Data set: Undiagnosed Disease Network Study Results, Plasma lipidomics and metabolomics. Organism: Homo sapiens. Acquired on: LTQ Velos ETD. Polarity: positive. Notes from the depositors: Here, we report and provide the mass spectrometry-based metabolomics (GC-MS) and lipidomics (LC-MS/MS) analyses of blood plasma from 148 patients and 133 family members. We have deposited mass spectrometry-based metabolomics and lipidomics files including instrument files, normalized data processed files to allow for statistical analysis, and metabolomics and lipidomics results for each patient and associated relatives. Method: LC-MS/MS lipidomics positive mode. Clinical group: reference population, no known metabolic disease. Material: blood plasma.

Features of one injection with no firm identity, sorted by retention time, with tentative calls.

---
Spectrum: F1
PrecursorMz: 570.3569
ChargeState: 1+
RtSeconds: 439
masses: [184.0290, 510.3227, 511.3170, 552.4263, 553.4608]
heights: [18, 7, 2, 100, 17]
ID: The ion is C30H53NO7P+. This scan alone may not settle the call. Some main peaks are unassigned, so the spectrum may be mixed.

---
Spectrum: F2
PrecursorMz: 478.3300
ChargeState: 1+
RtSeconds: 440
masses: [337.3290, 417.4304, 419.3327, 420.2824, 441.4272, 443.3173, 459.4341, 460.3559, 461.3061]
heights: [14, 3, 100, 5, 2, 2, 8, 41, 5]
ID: The ion is C24H49NO6P+. This scan alone may not settle the call.

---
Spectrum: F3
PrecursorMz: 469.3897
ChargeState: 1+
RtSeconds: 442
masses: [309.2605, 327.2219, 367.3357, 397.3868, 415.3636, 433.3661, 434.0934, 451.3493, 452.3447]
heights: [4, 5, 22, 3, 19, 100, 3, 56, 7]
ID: Tentative composition C28H53O5+. This scan alone may not settle the call.

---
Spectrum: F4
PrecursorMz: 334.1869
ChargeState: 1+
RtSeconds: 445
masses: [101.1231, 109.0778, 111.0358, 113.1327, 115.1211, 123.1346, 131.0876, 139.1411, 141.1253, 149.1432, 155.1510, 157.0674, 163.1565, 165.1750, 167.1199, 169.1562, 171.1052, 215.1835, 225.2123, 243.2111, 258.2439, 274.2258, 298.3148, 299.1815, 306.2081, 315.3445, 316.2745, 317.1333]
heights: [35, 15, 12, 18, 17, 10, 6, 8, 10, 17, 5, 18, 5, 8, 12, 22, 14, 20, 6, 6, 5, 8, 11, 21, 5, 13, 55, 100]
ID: The ion is C15H28NO7+. This scan alone may not settle the call.

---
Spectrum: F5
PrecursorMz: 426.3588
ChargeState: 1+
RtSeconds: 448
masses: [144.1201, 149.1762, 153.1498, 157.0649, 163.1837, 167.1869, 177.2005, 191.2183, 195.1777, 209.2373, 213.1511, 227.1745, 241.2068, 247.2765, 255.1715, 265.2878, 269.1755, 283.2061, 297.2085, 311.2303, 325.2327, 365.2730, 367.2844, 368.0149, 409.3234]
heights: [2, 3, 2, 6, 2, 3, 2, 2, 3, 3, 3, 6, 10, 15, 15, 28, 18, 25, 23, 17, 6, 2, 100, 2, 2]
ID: Precursor loses C3H9N to 367.2844. Tentative composition C25H48NO4+.

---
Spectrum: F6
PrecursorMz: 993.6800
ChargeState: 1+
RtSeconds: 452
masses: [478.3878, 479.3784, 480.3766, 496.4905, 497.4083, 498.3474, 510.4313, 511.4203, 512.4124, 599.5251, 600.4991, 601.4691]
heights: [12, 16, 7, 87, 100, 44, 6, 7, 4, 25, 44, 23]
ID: Tentative composition C48H101N2O14P2+. The selected precursor is its M+2 isotope peak.

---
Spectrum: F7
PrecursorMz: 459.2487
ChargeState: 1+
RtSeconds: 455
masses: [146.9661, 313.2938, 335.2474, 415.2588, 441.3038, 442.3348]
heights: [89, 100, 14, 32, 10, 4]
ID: Precursor loses CO2 to 415.2588. Tentative composition C21H41NaO7P+. This scan alone may not settle the call.

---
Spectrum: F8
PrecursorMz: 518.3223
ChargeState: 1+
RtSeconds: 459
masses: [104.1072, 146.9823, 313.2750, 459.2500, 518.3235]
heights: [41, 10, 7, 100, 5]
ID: Precursor loses C3H9N to 459.2500. Assigned ions: 459.2500 C21H41NaO7P+, 104.1072 C5H14NO+. Probably LPC 16:0, C24H50NO7P, as [M+Na]+.

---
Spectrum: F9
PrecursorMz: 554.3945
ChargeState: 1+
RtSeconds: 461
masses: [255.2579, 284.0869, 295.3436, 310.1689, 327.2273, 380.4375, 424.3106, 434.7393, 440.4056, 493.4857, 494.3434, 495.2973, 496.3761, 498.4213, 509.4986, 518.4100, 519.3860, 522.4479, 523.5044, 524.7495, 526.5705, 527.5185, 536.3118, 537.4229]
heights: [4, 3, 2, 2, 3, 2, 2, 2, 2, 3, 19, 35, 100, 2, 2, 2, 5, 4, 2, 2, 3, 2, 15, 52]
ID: Tentative composition C26H57N3O7P+. This scan alone may not settle the call.

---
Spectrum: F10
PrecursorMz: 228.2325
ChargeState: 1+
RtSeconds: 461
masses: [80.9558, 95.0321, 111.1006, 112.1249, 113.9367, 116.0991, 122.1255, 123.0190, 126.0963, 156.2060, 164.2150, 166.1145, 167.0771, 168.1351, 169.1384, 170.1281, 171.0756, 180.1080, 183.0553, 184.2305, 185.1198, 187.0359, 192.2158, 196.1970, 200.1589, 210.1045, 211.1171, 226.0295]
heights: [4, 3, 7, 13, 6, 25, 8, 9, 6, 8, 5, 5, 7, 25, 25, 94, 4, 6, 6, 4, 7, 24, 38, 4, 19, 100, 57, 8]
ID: Tentative composition C14H30NO+. This scan alone may not settle the call. Some main peaks are unassigned, so the spectrum may be mixed.

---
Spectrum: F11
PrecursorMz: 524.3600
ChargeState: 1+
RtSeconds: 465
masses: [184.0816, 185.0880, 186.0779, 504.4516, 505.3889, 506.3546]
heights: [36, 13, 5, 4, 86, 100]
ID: Tentative composition C26H53NO7P+. The selected precursor is its M+2 isotope peak.

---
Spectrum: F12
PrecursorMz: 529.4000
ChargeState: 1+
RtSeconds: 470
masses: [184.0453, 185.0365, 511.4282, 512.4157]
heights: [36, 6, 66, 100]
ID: Tentative composition C32H53N2O4+. This scan alone may not settle the call. Some main peaks are unassigned, so the spectrum may be mixed.

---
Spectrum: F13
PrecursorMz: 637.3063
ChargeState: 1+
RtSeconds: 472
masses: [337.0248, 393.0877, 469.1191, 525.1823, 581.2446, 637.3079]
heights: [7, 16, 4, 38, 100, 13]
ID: Precursor loses C4H8 to 581.2446. Tentative composition C33H51O8P2+. Another ion of the same compound would help confirm this.

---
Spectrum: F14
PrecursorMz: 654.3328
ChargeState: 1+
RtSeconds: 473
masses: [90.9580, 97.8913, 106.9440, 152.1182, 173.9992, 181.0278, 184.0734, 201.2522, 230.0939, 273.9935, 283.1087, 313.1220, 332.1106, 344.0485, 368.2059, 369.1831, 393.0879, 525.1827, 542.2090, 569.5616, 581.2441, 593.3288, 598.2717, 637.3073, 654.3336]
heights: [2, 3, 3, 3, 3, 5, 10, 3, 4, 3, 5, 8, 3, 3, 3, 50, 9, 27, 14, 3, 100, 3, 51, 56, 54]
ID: Precursor loses NH3 to 637.3073, C4H8 to 598.2717. Tentative composition C33H54NO8P2+. This scan alone may not settle the call.

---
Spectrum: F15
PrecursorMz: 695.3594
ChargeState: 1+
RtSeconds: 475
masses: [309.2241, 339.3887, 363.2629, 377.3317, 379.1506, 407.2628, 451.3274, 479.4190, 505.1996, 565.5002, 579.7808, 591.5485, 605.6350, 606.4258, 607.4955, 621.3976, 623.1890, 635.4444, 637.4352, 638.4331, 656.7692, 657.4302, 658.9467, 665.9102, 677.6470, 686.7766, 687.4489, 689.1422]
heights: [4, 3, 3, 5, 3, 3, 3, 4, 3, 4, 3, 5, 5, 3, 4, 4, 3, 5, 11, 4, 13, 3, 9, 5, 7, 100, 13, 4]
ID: Tentative composition C35H57N2O8P2+. Another ion of the same compound would help confirm this. Some main peaks are unassigned, so the spectrum may be mixed.
